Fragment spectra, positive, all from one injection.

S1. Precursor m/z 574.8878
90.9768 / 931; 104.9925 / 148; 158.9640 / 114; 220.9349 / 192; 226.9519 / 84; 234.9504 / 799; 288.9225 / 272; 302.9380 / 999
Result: Likely inorganic or metal-containing ion. Retention 62 s.

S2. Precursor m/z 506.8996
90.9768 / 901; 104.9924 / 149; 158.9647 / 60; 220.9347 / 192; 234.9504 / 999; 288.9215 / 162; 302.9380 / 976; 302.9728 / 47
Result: Likely inorganic or metal-containing ion. Retention 63 s.

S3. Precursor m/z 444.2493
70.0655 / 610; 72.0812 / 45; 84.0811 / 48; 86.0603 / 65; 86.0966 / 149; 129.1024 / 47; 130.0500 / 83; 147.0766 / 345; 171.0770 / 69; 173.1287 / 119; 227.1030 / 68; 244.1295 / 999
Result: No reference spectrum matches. Formula candidates: C24H34N3O5+ 0.71. If right, neutral C24H33N3O5, [M+H]+. Under C24H34N3O5+: fragment formulas: 244.1295 C10H18N3O4+, 227.1030 C10H15N2O4+, 173.1287 C8H17N2O2+, 171.0770 C7H11N2O3+, 147.0766 C5H11N2O3+, 130.0500 C5H8NO3+, 129.1024 C6H13N2O+, 86.0966 C5H12N+, 86.0603 C4H8NO+, 84.0811 C5H10N+, 72.0812 C4H10N+, 70.0655 C4H8N+. Retention 79 s.

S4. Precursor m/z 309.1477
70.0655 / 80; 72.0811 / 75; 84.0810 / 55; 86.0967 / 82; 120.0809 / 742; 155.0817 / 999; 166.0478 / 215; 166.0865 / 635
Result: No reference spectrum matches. Formula candidates: C14H22N4O2P+ 0.64; C12H25N2O5S+ 0.19. If right, neutral C14H21N4O2P, [M+H]+. By mass alone: 120.0809 C8H10N+, 86.0967 C5H12N+, 84.0810 C5H10N+, 72.0811 C4H10N+, 70.0655 C4H8N+. Commonly read as 120.0809 (phenylalanine immonium), though other structures fit. Retention 98 s.

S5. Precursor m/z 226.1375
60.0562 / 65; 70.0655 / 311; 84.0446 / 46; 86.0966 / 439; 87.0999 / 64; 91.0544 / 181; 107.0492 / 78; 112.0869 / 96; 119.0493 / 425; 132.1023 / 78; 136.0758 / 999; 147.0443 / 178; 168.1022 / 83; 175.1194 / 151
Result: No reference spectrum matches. No confident formula. By mass alone: 112.0869 C5H10N3+, 91.0544 C7H7+, 86.0966 C5H12N+, 70.0655 C4H8N+. Commonly read as 91.0544 (benzyl or tropylium), 86.0966 (leucine or isoleucine immonium), 70.0655 (proline immonium), though other structures fit. Retention 179 s.

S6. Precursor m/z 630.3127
61.0583 / 44; 70.0656 / 999 C4H8N+; 72.0812 / 82 C4H10N+; 84.0448 / 50 C4H6NO+; 84.0810 / 101 C5H10N+; 86.0601 / 153 C4H8NO+; 86.0965 / 136 C5H12N+; 114.9333 / 51; 115.0866 / 50 C5H11N2O+; 120.0808 / 97 C8H10N+; 127.0865 / 88 C6H11N2O+; 129.1024 / 169 C6H13N2O+; 130.0500 / 124 C5H8NO3+; 143.0815 / 65 C6H11N2O2+; 147.0767 / 370 C5H11N2O3+; 155.0819 / 83 C7H11N2O2+; 168.2066 / 48; 171.0765 / 114 C7H11N2O3+; 201.1230 / 60 C9H17N2O3+; 215.1393 / 124 C10H19N2O3+; 217.1186 / 180 C9H17N2O4+; 222.1231 / 43 C11H16N3O2+; 226.2124 / 44; 227.1028 / 77 C10H15N2O4+; 244.1295 / 805 C10H18N3O4+; 272.1609 / 96 C12H22N3O4+; 286.1036 / 71 C11H16N3O6+; 314.1718 / 190; 314.7200 / 44; 371.1950 / 49; 376.7226 / 53; 408.8302 / 50; 474.2237 / 57 C24H32N3O7+
Result: Best ion formula, uncertain: C26H44N7O11+. The call may need more than this one scan. Retention 252 s.

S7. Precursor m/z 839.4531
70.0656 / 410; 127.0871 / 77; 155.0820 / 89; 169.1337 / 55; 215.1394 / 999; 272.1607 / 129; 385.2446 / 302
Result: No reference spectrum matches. No confident formula. By mass alone: 169.1337 C9H17N2O+, 155.0820 C7H11N2O2+, 127.0871 C6H11N2O+, 70.0656 C4H8N+. Commonly read as 70.0656 (proline immonium), though other structures fit. Retention 253 s.

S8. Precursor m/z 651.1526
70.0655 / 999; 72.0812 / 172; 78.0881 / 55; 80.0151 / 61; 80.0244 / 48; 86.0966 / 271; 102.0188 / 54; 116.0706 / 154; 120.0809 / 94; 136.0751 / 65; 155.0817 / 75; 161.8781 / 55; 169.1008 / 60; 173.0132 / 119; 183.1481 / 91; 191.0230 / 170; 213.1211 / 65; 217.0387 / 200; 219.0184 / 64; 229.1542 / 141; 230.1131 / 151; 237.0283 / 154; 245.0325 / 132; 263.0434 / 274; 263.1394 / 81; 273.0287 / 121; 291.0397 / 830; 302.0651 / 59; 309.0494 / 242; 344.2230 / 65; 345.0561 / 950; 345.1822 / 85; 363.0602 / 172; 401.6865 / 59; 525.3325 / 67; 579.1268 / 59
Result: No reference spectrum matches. No confident formula. By mass alone: 169.1008 C13H13+, 155.0817 C7H11N2O2+, 120.0809 C8H10N+, 116.0706 C5H10NO2+, 102.0188 C3H4NO3+, 86.0966 C5H12N+, 72.0812 C4H10N+, 70.0655 C4H8N+. Commonly read as 86.0966 (leucine or isoleucine immonium), 70.0655 (proline immonium), though other structures fit. Retention 407 s.

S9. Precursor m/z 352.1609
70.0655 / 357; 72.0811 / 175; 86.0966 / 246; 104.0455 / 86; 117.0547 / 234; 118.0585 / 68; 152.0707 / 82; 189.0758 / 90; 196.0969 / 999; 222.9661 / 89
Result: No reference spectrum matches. No confident formula. By mass alone: 152.0707 C8H10NO2+, 117.0547 C5H9O3+, 86.0966 C5H12N+, 72.0811 C4H10N+, 70.0655 C4H8N+. Commonly read as 86.0966 (leucine or isoleucine immonium), 70.0655 (proline immonium), though other structures fit. Retention 408 s.

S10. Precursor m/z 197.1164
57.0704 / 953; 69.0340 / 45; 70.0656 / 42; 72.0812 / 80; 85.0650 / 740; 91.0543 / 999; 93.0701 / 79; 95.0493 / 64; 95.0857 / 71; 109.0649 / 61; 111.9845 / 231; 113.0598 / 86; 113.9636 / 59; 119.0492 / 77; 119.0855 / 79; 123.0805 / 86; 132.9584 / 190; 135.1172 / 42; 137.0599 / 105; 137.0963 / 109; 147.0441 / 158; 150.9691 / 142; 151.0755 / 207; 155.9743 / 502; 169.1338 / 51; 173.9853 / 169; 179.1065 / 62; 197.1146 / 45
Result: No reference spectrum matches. No confident formula. Neutral losses: C2H6O to 151.0755, C2H4O2 to 137.0963. By mass alone: 137.0963 C9H13O+, 123.0805 C8H11O+, 119.0855 C9H11+, 113.0598 C6H9O2+, 109.0649 C7H9O+, 95.0857 C7H11+, 95.0493 C6H7O+, 93.0701 C7H9+, 91.0543 C7H7+, 85.0650 C5H9O+, 72.0812 C4H10N+, 57.0704 C4H9+. Commonly read as 91.0543 (benzyl or tropylium), though other structures fit. Retention 431 s.

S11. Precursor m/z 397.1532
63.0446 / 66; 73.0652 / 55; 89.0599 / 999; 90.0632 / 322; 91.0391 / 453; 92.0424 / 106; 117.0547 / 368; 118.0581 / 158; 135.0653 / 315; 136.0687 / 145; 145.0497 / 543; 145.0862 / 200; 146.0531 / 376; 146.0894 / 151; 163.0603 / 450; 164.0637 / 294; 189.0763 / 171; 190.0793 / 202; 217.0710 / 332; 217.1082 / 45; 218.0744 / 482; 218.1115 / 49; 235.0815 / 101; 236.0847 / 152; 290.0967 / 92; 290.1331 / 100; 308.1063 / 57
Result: [M+NH4]+ of C15H22O11; best candidate, uncertain: CC(O)C(=O)OC(C)C(=O)OC(C)C(=O)OC(C)C(=O)OC(C)C(=O)O. What was isolated is the M+1 isotope of that ion. Retention 485 s.

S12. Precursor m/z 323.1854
55.0549 / 183 C4H7+; 57.0341 / 288 C3H5O+; 67.0547 / 285 C5H7+; 79.0545 / 259 C6H7+; 81.0339 / 244 C5H5O+; 81.0702 / 301 C6H9+; 83.0857 / 220 C6H11+; 91.0544 / 165 C7H7+; 93.0701 / 273 C7H9+; 95.0494 / 195 C6H7O+; 95.0858 / 289 C7H11+; 97.0649 / 203 C6H9O+; 97.1014 / 461 C7H13+; 105.0700 / 189 C8H9+; 107.0493 / 412 C7H7O+; 107.0857 / 235 C8H11+; 109.0650 / 562 C7H9O+; 109.1012 / 263 C8H13+; 113.0599 / 218 C6H9O2+; 119.0857 / 233 C9H11+; 121.0648 / 245 C8H9O+; 123.0805 / 424 C8H11O+; 125.0962 / 396 C8H13O+; 131.0854 / 187 C10H11+; 133.1013 / 179 C10H13+; 135.0806 / 296 C9H11O+; 137.0964 / 238 C9H13O+; 153.0910 / 359 C9H13O2+; 159.0808 / 439 C11H11O+; 189.1125 / 230 C9H17O4+; 193.1227 / 226 C12H17O2+; 211.1321 / 198 C12H19O3+; 233.1539 / 264 C15H21O2+ (C3H6O3 lost); 271.1689 / 344; 289.1800 / 999; 307.1906 / 520
Result: Composition C18H27O5+; not identified further. A better scan would help confirm this. Retention 495 s.

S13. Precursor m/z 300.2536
59.0497 / 50 C3H7O+; 70.0655 / 52; 81.0704 / 66 C6H9+; 105.0703 / 130 C8H9+; 116.0709 / 74; 119.0857 / 200 C9H11+; 121.1013 / 999 C9H13+; 130.0325 / 53; 161.1328 / 400 C12H17+; 179.1433 / 602; 213.0438 / 66; 237.1851 / 160 C15H25O2+ (C2H9NO lost)
Result: Ion C17H34NO3+, likely [M+NH4]+ of C17H30O3; structure open. Retention 496 s.

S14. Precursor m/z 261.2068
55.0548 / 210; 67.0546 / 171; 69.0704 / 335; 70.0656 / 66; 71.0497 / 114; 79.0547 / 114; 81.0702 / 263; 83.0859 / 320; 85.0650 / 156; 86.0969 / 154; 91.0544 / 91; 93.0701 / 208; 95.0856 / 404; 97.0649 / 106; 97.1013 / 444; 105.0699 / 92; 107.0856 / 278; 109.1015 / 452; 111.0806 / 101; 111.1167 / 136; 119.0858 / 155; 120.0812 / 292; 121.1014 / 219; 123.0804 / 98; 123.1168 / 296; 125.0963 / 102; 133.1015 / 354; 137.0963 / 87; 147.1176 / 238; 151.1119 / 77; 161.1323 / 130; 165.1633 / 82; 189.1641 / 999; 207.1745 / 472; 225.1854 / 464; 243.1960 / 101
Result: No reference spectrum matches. No confident formula. Neutral losses: H2O to 243.1960, 2 H2O to 225.1854, 3 H2O to 207.1745. By mass alone: 120.0812 C8H10N+, 111.1167 C8H15+, 97.1013 C7H13+, 86.0969 C5H12N+, 85.0650 C5H9O+, 83.0859 C6H11+, 71.0497 C4H7O+, 70.0656 C4H8N+, 69.0704 C5H9+, 55.0548 C4H7+. Commonly read as 120.0812 (phenylalanine immonium), 86.0969 (leucine or isoleucine immonium), though other structures fit. Retention 497 s.

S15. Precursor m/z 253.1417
67.0546 / 23 C5H7+; 69.0706 / 22 C5H9+; 79.0547 / 44 C6H7+; 81.0336 / 18 C5H5O+; 81.0702 / 48 C6H9+; 83.0495 / 48 C5H7O+; 83.0859 / 28 C6H11+; 93.0700 / 48 C7H9+; 95.0855 / 33 C7H11+; 97.0650 / 27 C6H9O+; 105.0701 / 23 C8H9+; 107.0493 / 17 C7H7O+; 107.0857 / 43 C8H11+; 109.0647 / 24 C7H9O+; 109.1010 / 31 C8H13+; 110.0713 / 40; 119.0857 / 308 C9H11+; 121.1015 / 32 C9H13+; 128.0319 / 19; 131.0856 / 21 C10H11+; 133.1012 / 36 C10H13+; 137.0959 / 29 C9H13O+; 143.0852 / 19 C11H11+; 147.1168 / 22 C11H15+; 149.0236 / 49; 157.1013 / 17 C12H13+ (H9NaO4 lost); 167.0341 / 57; 189.1652 / 21; 193.1223 / 35 C12H17O2+ (H5NaO2 lost); 195.1012 / 18; 217.1216 / 19; 217.1592 / 28; 235.1163 / 18; 235.1354 / 23; 235.1695 / 121; 253.1414 / 999 precursor
Result: Ion C12H22NaO4+, likely [M+Na]+ of C12H22O4; structure open. This ion alone may not settle the call. Retention 500 s.

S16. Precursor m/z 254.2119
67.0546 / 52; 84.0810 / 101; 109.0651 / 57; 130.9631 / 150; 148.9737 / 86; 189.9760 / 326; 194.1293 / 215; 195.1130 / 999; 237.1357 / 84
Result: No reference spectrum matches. No confident formula. By mass alone: 109.0651 C7H9O+, 84.0810 C5H10N+, 67.0546 C5H7+. Retention 517 s.

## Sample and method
Source given for the study: 818|Bacteroides thetaiotaomicron
Mass spectrometer: Q Exactive
Sample metadata: extract: C18 SPE, methanol-water (1:1); method: C18 reverse phase, positive mode, Q Exactive; medium: PSB; treatment: Pickles extract; time: 0 h
Data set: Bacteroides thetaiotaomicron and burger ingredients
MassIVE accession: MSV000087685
